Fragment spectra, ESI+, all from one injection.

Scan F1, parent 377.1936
strong (>30%): 341.1738 [C16H25N2O6+ loss of 2 H2O] 216.1236 [C10H18NO4+] 293.1518 [C15H21N2O4+ loss of CH8O4] 359.1819 [C16H27N2O7+ loss of H2O] 343.1876 377.1961 [C16H29N2O8+ (precursor)] 198.1086 295.1615
medium (5-30%): 116.0706 [C5H10NO2+] 86.0943 325.1748 342.1729 126.0899 215.1394 [C10H19N2O3+] 297.1450 [C14H21N2O5+ loss of C2H8O3] 114.0958 149.0628 156.0988 296.1658 198.1836 180.1043 150.0945 323.1659 321.6511 105.0737 138.0898 197.1426 114.0355
Interpretation: Tentative composition C16H29N2O8+. This spectrum alone may not be enough to confirm it. Observed at 126 s.

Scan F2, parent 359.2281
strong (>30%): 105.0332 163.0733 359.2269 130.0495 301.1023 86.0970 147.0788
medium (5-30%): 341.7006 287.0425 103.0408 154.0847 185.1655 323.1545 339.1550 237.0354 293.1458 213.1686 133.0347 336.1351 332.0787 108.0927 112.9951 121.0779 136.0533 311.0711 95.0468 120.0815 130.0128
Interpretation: Precursor loses C6H10O4 to 213.1686. Small ions: 120.0815 C8H10N+, 86.0970 C5H12N+. Commonly read as 86.0970 (leucine or isoleucine immonium), though other structures fit. No confident formula. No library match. Observed at 128 s.

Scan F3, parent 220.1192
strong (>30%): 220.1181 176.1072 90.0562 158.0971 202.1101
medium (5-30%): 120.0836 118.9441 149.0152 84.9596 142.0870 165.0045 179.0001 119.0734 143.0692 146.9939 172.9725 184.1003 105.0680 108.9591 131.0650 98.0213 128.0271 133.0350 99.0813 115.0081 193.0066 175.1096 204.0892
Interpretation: Tentative composition C9H18NO5+. Much of the strong signal is not assigned to this ion. Observed at 126 s.

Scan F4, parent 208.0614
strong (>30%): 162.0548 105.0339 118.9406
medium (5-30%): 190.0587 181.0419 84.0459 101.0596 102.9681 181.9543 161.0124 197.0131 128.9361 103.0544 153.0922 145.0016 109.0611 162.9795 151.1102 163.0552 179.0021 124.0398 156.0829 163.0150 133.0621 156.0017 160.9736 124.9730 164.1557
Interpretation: Ion C10H10NO4+, likely [M+H]+ of C10H9NO4; structure open. Much of the strong signal is not assigned to this ion. Observed at 129 s.

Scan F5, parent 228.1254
strong (>30%): 149.0606 [C9H9O2+ from *CCOC(=O)c1ccccc1] 105.0346 [C7H5O+ benzoyl]
medium (5-30%): 116.0723 84.0410 86.1025 114.1137 184.1721 144.9649 211.1441 199.0878 209.0535 169.0706 149.9843 146.9970 168.9832
weak (<5%): 179.0013 190.9890 211.1006 126.9634 129.1011 84.0791 228.1234 [C11H18NO4+ (precursor)] 193.1158 106.8646
Interpretation: Likely 2-(2-Hydroxyethoxy)ethyl benzoate, O=C(OCCOCCO)c1ccccc1 (C11H14O4, [M+NH4]+). Likely class: Benzene and substituted derivatives. A better scan would help confirm this. Observed at 130 s.
Chance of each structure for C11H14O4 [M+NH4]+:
- 2-(2-Hydroxyethoxy)ethyl benzoate, O=C(OCCOCCO)c1ccccc1: 0.75
- other: 0.25

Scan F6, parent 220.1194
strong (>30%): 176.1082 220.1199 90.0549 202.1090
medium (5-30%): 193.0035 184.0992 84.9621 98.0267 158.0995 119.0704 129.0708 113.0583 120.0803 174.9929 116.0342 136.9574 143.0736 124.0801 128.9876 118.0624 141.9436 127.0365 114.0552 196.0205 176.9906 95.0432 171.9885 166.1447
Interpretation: Tentative composition C9H18NO5+. Observed at 129 s.

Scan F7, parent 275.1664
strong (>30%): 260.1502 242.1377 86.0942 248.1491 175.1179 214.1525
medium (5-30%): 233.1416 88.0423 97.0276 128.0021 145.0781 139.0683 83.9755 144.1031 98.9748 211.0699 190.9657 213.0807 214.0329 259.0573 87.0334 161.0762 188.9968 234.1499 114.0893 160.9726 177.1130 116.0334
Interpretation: No confident formula. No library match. Observed at 130 s.

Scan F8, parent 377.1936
strong (>30%): 341.1712 [C16H25N2O6+ loss of 2 H2O] 216.1250 [C10H18NO4+] 359.1835 [C16H27N2O7+ loss of H2O] 343.1826 295.1680 [C15H23N2O4+ loss of CH6O4] 198.1121 [C10H16NO3+]
medium (5-30%): 293.1517 [C15H21N2O4+ loss of CH8O4] 217.1283 149.0577 215.1400 [C10H19N2O3+] 154.0848 297.1441 [C14H21N2O5+ loss of C2H8O3] 214.1055 341.2430 105.0694 [C8H9+] 138.0519 323.1604 [C16H23N2O5+ loss of 3 H2O] 150.0919 [C9H12NO+] 342.1831 252.1518 152.1076 [C9H14NO+] 170.1220 243.1459 233.0807 [C13H13O4+] 180.1487 99.0443 [C5H7O2+] 145.0703 320.1985
Interpretation: Tentative composition C16H29N2O8+. This spectrum alone may not be enough to confirm it. Observed at 127 s.

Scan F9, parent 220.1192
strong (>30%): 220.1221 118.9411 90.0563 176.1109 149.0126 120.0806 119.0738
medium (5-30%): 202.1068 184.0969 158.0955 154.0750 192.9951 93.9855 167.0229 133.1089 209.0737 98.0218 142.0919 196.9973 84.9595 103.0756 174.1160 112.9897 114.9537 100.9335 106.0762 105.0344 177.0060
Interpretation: Precursor loses 2 H2O to 184.0969. Small ions: 90.0563 C3H8NO2+. No confident formula. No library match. Observed at 127 s.

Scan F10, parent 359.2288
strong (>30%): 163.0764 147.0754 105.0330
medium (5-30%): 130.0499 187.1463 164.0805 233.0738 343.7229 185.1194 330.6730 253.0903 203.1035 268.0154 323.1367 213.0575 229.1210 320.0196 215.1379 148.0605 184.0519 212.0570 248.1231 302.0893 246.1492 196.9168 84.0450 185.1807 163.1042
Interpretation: Small ions: 130.0499 C5H8NO3+, 84.0450 C4H6NO+. No confident formula. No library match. Observed at 124 s.

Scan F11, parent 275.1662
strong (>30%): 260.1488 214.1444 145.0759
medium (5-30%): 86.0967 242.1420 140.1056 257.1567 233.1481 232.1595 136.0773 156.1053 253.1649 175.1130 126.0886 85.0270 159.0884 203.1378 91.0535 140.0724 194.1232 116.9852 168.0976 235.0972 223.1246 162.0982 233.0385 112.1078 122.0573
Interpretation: Precursor loses H2O to 257.1567, HNCO to 232.1595. No confident formula. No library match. Observed at 128 s.

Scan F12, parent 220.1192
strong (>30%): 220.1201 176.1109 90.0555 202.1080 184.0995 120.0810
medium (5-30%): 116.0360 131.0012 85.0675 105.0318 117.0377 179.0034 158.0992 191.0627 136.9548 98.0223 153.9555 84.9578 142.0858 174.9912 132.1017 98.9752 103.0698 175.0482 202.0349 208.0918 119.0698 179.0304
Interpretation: The ion is C9H18NO5+. Much of the strong signal is not assigned to this ion. Observed at 131 s.

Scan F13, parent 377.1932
strong (>30%): 341.1712 [C16H25N2O6+ loss of 2 H2O] 216.1233 [C10H18NO4+] 343.1867 359.1826 [C16H27N2O7+ loss of H2O] 293.1516 [C15H21N2O4+ loss of CH8O4] 149.0590
medium (5-30%): 295.1662 [C15H23N2O4+ loss of CH6O4] 297.1425 342.1749 360.1855 215.1400 [C10H19N2O3+] 105.0693 [C8H9+] 361.1926 180.0984 234.1352 [C10H20NO5+] 233.0767 [C8H13N2O6+] 111.0434 [C6H7O2+] 213.1646 294.1580 [C15H22N2O4+•] 198.0981 [C6H16NO6+] 86.0945 150.0932 199.1220 154.0862 [C8H12NO2+] 128.1039 138.0573 113.1327 [C8H17+] 327.1619
Interpretation: Tentative composition C16H29N2O8+. This spectrum alone may not be enough to confirm it. Observed at 128 s.

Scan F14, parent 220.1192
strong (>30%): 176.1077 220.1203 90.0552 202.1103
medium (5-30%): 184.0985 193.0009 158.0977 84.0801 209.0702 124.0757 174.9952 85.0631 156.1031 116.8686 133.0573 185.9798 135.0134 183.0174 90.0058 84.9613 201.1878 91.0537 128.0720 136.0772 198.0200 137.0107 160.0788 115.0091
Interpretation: Ion C9H18NO5+, likely [M+H]+ of C9H17NO5; structure open. Much of the strong signal is not assigned to this ion. Observed at 131 s.

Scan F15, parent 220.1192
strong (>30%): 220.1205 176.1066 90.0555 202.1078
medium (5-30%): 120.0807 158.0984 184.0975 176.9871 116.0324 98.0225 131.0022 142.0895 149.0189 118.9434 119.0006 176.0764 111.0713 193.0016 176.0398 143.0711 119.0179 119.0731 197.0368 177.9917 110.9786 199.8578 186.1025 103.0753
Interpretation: Precursor loses H2O to 202.1078, 2 H2O to 184.0975. Small ions: 143.0711 C7H11O3+, 90.0555 C3H8NO2+. No confident formula. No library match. Observed at 128 s.

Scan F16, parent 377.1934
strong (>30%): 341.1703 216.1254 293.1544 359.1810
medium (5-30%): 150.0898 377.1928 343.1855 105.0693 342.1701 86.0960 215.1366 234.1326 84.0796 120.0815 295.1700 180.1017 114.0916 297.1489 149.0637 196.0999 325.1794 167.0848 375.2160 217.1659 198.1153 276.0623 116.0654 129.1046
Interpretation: Tentative composition C16H29N2O8+. This spectrum alone may not be enough to confirm it. Observed at 129 s.

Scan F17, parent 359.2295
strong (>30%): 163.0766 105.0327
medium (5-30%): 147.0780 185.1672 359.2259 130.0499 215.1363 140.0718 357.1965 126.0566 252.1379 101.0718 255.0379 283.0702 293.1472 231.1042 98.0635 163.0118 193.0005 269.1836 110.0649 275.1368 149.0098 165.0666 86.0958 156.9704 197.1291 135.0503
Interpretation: Small ions: 140.0718 C7H10NO2+, 130.0499 C5H8NO3+, 101.0718 C4H9N2O+, 86.0958 C5H12N+. No confident formula. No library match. Observed at 129 s.

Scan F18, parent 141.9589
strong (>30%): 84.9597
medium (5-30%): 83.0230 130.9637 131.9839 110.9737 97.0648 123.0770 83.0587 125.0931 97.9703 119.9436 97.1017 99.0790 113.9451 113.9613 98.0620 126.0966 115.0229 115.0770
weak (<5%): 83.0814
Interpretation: Likely inorganic or metal-containing ion. A better scan would help confirm this. Observed at 131 s.

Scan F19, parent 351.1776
strong (>30%): 267.1357 [C13H19N2O4+ loss of CH8O4] 315.1591
medium (5-30%): 108.0443 [C6H6NO+] 297.1486 295.1635 189.1264 86.0965 [C5H12N+] 316.1556 333.1659 [C14H25N2O7+ loss of H2O] 349.1808 221.1298 [C12H17N2O2+] 127.0423 331.1844 143.1172 268.1379 332.1835
weak (<5%): 132.1024 [C6H14NO2+] 313.1743 276.0847 334.1497 [C14H24NO8+ loss of NH3] 269.1373 146.0124 249.1228 [C13H17N2O3+] 158.0665 138.0580 84.0800 317.1475 155.1189
Interpretation: Ion C14H27N2O8+, likely [M+H]+ of C14H26N2O8; structure open. Likely class: Carboxylic acids and derivatives. A better scan would help confirm this. Observed at 126 s.

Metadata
Sample origin: Homo sapiens
Mass spectrometer: maXis
Study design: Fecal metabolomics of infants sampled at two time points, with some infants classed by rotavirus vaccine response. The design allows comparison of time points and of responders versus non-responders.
This injection: recent antibiotic use: Never; material: stool; clinical group: rotavirus vaccine responder; extract: ethanol extraction
Study: CMI - UVA Fecal Metabolomics 10.11.2018
MassIVE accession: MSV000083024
